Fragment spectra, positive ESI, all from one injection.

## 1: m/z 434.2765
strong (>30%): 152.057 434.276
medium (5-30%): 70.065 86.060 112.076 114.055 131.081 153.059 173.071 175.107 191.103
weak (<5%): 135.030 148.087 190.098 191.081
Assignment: Best ion formula, uncertain: C22H36N5O4+. This scan alone may not settle the call. Elutes at 9.9 min.
Ranked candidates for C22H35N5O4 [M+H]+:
- 0.12 O=C(O)CCCCCCCCCCCCCCCC(=O)Nc1nc2[nH]cnc2c(=O)[nH]1 (in silico)
- 0.88 something else
Peak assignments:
- 434.276 = C22H36N5O4+ precursor
- 191.103 = C7H15N2O4+
- 191.081 = C10H11N2O2+
- 175.107 = C7H15N2O3+
- 173.071 = C10H9N2O+
- 152.057 = C5H6N5O+
- 135.030 = C5H3N4O+
- 131.081 = C5H11N2O2+
- 114.055 = C5H8NO2+
- 112.076 = C6H10NO+
- 86.060 = C4H8NO+
- 70.065 = C4H8N+

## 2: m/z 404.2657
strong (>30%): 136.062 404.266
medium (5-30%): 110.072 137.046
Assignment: Ion C21H34N5O3+, likely [M+H]+ of C21H33N5O3; structure open. Class: Imidazopyrimidines. This scan alone may not settle the call. Elutes at 9.9 min.
Ranked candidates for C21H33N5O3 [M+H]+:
- 0.18 O=C(O)CCCCCCCCCCCCCCC(=O)Nc1ncnc2nc[nH]c12 (in silico)
- 0.82 something else
Peak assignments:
- 404.266 = C21H34N5O3+ precursor
- 137.046 = C5H5N4O+
- 136.062 = C5H6N5+
- 110.072 = C5H8N3+

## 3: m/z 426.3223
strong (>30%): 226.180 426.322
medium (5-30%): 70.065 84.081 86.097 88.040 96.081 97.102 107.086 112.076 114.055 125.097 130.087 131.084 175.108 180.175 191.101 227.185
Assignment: Candidate ion formulas, none certain: C24H44NO5+ (score 0.52, explains 75%). Under C24H44NO5+: assigned ions: 226.180 C13H24NO2+, 180.175 C12H22N+, 125.097 C8H13O+, 107.086 C8H11+, 97.102 C7H13+. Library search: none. Elutes at 10.1 min.

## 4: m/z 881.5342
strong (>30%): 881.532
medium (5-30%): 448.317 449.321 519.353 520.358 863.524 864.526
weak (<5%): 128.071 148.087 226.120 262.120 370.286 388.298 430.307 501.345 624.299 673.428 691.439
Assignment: Mass differences fit H2O to 863.524. By mass alone: 148.087 C8H10N3+, 128.071 C6H10NO2+. No confident formula. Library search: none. Elutes at 9.9 min.

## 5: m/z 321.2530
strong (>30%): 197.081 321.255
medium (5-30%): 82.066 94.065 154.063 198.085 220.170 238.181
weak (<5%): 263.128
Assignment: Best ion formula, uncertain: C19H33N2O2+. This scan alone may not settle the call. Elutes at 9.9 min.

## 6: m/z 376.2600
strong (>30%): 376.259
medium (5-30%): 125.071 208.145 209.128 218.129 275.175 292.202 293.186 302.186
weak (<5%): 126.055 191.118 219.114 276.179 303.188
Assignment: Likely CC(C)(C)C(=O)Nc1cc(NC(=O)C(C)(C)C)cc(NC(=O)C(C)(C)C)c1 (C21H33N3O3, [M+H]+). Class: Benzene and substituted derivatives. Elutes at 10.1 min.
Ranked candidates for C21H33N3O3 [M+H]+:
- 0.71 CC(C)(C)C(=O)Nc1cc(NC(=O)C(C)(C)C)cc(NC(=O)C(C)(C)C)c1
- 0.29 something else
Peak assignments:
- 376.259 = C21H34N3O3+ precursor
- 302.186 = C17H24N3O2+ loss of C4H10O
- 293.186 = C16H25N2O3+ loss of C5H9N
- 292.202 = C16H26N3O2+ (piece *Nc1cc(NC(=O)C(C)(C)C)cc(NC(=O)C(C)(C)C)c1)
- 275.175 = C16H23N2O2+ (piece *c1cc(NC(=O)C(C)(C)C)cc(NC(=O)C(C)(C)C)c1)
- 218.129 = C12H16N3O+
- 209.128 = C11H17N2O2+
- 208.145 = C11H18N3O+
- 191.118 = C11H15N2O+
- 126.055 = C6H8NO2+
- 125.071 = C6H9N2O+

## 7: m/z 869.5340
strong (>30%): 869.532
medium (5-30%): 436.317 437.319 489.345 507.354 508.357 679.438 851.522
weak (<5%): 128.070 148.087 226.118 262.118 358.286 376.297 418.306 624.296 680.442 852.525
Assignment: Mass differences fit H2O to 851.522. By mass alone: 148.087 C8H10N3+. No confident formula. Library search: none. Elutes at 10.0 min.

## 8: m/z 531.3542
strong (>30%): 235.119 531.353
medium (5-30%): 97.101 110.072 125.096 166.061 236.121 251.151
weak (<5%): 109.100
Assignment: By mass alone: 125.096 C8H13O+, 97.101 C7H13+. No confident formula. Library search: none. Elutes at 10.1 min.

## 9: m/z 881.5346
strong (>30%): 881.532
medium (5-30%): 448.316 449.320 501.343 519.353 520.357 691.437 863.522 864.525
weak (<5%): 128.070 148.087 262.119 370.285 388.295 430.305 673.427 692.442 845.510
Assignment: Mass differences fit H2O to 863.522. By mass alone: 148.087 C8H10N3+. No confident formula. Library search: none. Elutes at 10.0 min.

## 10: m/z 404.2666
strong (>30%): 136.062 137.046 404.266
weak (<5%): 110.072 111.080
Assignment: Ion C21H34N5O3+, likely [M+H]+ of C21H33N5O3; structure open. Class: Imidazopyrimidines. This scan alone may not settle the call. Elutes at 9.8 min.
Ranked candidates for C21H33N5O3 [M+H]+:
- 0.18 O=C(O)CCCCCCCCCCCCCCC(=O)Nc1ncnc2nc[nH]c12 (in silico)
- 0.82 something else
Peak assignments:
- 404.266 = C21H34N5O3+ precursor
- 137.046 = C5H5N4O+
- 136.062 = C5H6N5+

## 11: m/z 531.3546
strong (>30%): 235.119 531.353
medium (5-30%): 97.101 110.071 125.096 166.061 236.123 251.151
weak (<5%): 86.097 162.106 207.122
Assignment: By mass alone: 125.096 C8H13O+, 110.071 C5H8N3+, 97.101 C7H13+. Often a marker: 110.071 (histidine immonium); isomers are possible. No confident formula. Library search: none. Elutes at 10.0 min.

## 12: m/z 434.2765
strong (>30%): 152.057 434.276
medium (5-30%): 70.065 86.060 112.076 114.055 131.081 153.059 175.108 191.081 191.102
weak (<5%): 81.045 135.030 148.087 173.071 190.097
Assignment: Best ion formula, uncertain: C22H36N5O4+. This scan alone may not settle the call. Elutes at 9.9 min.
Ranked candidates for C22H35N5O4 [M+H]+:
- 0.12 O=C(O)CCCCCCCCCCCCCCCC(=O)Nc1nc2[nH]cnc2c(=O)[nH]1 (in silico)
- 0.88 something else
Peak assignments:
- 434.276 = C22H36N5O4+ precursor
- 191.102 = C7H15N2O4+
- 191.081 = C10H11N2O2+
- 190.097 = C10H12N3O+
- 175.108 = C7H15N2O3+
- 173.071 = C10H9N2O+
- 152.057 = C5H6N5O+
- 148.087 = C8H10N3+
- 135.030 = C5H3N4O+
- 131.081 = C5H11N2O2+
- 114.055 = C5H8NO2+
- 112.076 = C6H10NO+
- 86.060 = C4H8NO+
- 70.065 = C4H8N+

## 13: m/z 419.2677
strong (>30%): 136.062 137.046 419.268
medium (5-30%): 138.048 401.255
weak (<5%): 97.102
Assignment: By mass alone: 137.046 C5H5N4O+, 136.062 C5H6N5+. Often a marker: 136.062 (protonated adenine); isomers are possible. No confident formula. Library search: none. Elutes at 9.9 min.

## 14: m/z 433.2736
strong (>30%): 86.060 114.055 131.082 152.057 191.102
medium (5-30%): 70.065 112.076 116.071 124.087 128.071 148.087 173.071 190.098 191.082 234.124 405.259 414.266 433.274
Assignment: By mass alone: 131.082 C5H11N2O2+, 128.071 C6H10NO2+, 116.071 C5H10NO2+, 114.055 C5H8NO2+, 112.076 C6H10NO+, 86.060 C4H8NO+, 70.065 C4H8N+. Often a marker: 70.065 (proline immonium); isomers are possible. No confident formula. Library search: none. Elutes at 10.0 min.

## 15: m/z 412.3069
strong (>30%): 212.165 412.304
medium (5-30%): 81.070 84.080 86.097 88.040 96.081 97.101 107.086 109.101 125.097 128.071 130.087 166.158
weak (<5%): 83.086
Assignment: Candidate ion formulas, none certain: C23H42NO5+ (score 0.57, explains 100%). Under C23H42NO5+: fragment formulas: 212.165 C12H22NO2+, 166.158 C11H20N+, 130.087 C6H12NO2+, 128.071 C6H10NO2+, 125.097 C8H13O+, 109.101 C8H13+, 107.086 C8H11+, 97.101 C7H13+, 96.081 C6H10N+, 88.040 C3H6NO2+, 86.097 C5H12N+, 84.080 C5H10N+, 83.086 C6H11+, 81.070 C6H9+. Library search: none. Elutes at 9.8 min.

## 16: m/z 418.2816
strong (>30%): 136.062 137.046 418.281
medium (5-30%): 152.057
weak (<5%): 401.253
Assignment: Ion C22H36N5O3+, likely [M+H]+ of C22H35N5O3; structure open. Elutes at 9.7 min.
Ranked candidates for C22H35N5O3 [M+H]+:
- 0.16 O=C(O)CCCCCCCCCCCCCCCC(=O)Nc1ncnc2nc[nH]c12 (in silico)
- 0.07 CCCCCCCCCCCC(=O)Nc1ncnc2c1ncn2C1CCC(CO)O1
- 0.77 something else
Peak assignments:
- 418.281 = C22H36N5O3+ precursor
- 152.057 = C5H6N5O+
- 137.046 = C5H5N4O+
- 136.062 = C5H6N5+

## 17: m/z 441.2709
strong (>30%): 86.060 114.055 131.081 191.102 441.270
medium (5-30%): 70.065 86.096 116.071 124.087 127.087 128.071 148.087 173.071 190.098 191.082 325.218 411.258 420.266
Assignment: By mass alone: 148.087 C8H10N3+, 131.081 C5H11N2O2+, 128.071 C6H10NO2+, 127.087 C6H11N2O+, 124.087 C6H10N3+, 116.071 C5H10NO2+, 114.055 C5H8NO2+, 86.096 C5H12N+, 86.060 C4H8NO+, 70.065 C4H8N+. Candidate ion formulas, none certain: C21H37N4O6+ (score 0.22, explains 92%). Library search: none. Elutes at 9.9 min.

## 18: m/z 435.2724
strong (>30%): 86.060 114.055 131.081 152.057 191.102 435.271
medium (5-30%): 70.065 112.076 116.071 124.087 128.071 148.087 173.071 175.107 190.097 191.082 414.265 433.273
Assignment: By mass alone: 131.081 C5H11N2O2+, 128.071 C6H10NO2+, 124.087 C6H10N3+, 116.071 C5H10NO2+, 114.055 C5H8NO2+, 112.076 C6H10NO+, 86.060 C4H8NO+, 70.065 C4H8N+. Often a marker: 70.065 (proline immonium); isomers are possible. No confident formula. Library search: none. Elutes at 10.0 min.

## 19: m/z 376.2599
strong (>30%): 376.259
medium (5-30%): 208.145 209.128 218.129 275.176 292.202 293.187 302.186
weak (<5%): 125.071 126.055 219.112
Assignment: Likely CC(C)(C)C(=O)Nc1cc(NC(=O)C(C)(C)C)cc(NC(=O)C(C)(C)C)c1 (C21H33N3O3, [M+H]+). Class: Benzene and substituted derivatives. Elutes at 10.0 min.
Ranked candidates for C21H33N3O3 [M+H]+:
- 0.71 CC(C)(C)C(=O)Nc1cc(NC(=O)C(C)(C)C)cc(NC(=O)C(C)(C)C)c1
- 0.29 something else
Peak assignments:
- 376.259 = C21H34N3O3+ precursor
- 302.186 = C17H24N3O2+ loss of C4H10O
- 293.187 = C16H25N2O3+ loss of C5H9N
- 292.202 = C16H26N3O2+ (piece *Nc1cc(NC(=O)C(C)(C)C)cc(NC(=O)C(C)(C)C)c1)
- 275.176 = C16H23N2O2+ (piece *c1cc(NC(=O)C(C)(C)C)cc(NC(=O)C(C)(C)C)c1)
- 218.129 = C12H16N3O+
- 209.128 = C11H17N2O2+
- 126.055 = C6H8NO2+
- 125.071 = C6H9N2O+

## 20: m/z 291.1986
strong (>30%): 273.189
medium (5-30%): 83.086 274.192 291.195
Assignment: Best ion formula, uncertain: C15H31O3S+. Elutes at 10.0 min.
Peak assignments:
- 273.189 = C15H29O2S+ loss of H2O
- 83.086 = C6H11+

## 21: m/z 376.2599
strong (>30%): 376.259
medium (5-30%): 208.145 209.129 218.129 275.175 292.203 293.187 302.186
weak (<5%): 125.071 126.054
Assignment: Likely CC(C)(C)C(=O)Nc1cc(NC(=O)C(C)(C)C)cc(NC(=O)C(C)(C)C)c1 (C21H33N3O3, [M+H]+). Class: Benzene and substituted derivatives. Elutes at 10.0 min.
Ranked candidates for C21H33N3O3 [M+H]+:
- 0.70 CC(C)(C)C(=O)Nc1cc(NC(=O)C(C)(C)C)cc(NC(=O)C(C)(C)C)c1
- 0.30 something else
Peak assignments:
- 376.259 = C21H34N3O3+ precursor
- 302.186 = C17H24N3O2+ loss of C4H10O
- 293.187 = C19H23N3+•
- 275.175 = C16H23N2O2+ (piece *c1cc(NC(=O)C(C)(C)C)cc(NC(=O)C(C)(C)C)c1)
- 218.129 = C12H16N3O+
- 209.129 = C11H17N2O2+
- 208.145 = C13H20O2+•
- 126.054 = C6H8NO2+
- 125.071 = C6H9N2O+

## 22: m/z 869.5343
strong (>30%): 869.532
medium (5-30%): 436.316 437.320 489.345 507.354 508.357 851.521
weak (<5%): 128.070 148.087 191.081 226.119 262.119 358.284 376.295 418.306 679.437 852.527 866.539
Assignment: Mass differences fit H2O to 851.521. By mass alone: 128.070 C6H10NO2+. No confident formula. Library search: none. Elutes at 10.0 min.

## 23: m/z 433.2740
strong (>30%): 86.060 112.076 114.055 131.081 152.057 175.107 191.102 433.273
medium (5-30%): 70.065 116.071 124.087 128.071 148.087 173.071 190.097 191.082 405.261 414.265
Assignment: By mass alone: 148.087 C8H10N3+, 131.081 C5H11N2O2+, 128.071 C6H10NO2+, 124.087 C6H10N3+, 116.071 C5H10NO2+, 114.055 C5H8NO2+, 112.076 C6H10NO+, 86.060 C4H8NO+, 70.065 C4H8N+. Often a marker: 70.065 (proline immonium); isomers are possible. No confident formula. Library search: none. Elutes at 10.0 min.

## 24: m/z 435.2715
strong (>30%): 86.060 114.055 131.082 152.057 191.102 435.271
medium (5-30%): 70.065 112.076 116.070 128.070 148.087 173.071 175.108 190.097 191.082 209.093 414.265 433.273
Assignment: By mass alone: 148.087 C8H10N3+, 131.082 C5H11N2O2+, 128.070 C6H10NO2+, 116.070 C5H10NO2+, 114.055 C5H8NO2+, 112.076 C6H10NO+, 86.060 C4H8NO+, 70.065 C4H8N+. Often a marker: 70.065 (proline immonium); isomers are possible. Candidate ion formulas, none certain: C21H35N6O4+ (score 0.09, explains 92%). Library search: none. Elutes at 10.0 min.

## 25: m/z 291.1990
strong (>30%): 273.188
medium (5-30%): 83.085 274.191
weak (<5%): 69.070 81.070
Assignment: Ion C15H31O3S+, likely [M+H]+ of C15H30O3S; structure open. Elutes at 10.1 min.
Peak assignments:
- 273.188 = C15H29O2S+ loss of H2O
- 83.085 = C6H11+
- 81.070 = C6H9+
- 69.070 = C5H9+

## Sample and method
Organism: Pseudoalteromonas
Acquired on: impact II
Study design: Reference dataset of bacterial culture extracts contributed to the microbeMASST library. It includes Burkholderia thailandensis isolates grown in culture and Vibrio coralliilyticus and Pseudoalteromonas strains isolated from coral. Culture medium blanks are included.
Material: bacterial culture from coral isolate
Extract: fresh (wet) material
